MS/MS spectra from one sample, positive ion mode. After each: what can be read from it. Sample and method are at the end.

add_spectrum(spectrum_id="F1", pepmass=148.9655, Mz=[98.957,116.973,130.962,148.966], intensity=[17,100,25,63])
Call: Reads as inorganic or metal-containing ion. Eluted at 599 s.

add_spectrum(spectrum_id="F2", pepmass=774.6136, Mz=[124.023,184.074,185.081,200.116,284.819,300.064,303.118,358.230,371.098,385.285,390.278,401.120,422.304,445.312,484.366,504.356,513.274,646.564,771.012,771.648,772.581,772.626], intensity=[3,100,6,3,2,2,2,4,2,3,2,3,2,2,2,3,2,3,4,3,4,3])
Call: Ion formula probably C42H85N3O7P+. Eluted at 499 s.
Fragment ions: m/z 185.081 C9H13O4+

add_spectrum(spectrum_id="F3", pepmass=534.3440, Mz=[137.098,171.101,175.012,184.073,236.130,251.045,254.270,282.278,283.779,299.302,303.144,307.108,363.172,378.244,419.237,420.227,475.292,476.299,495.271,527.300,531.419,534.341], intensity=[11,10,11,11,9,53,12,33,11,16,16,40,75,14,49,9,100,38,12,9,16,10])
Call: By mass alone: 137.098 C9H13O+. Formula candidates: C30H48NO7+ (78% of fragment height). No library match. Eluted at 508 s.

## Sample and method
Organism: Homo sapiens
Acquired on: maXis
Preparation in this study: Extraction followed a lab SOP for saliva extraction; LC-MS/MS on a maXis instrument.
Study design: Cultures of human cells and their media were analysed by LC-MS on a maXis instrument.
Method: maXis
Material: cell culture
Project: Human cell cultures
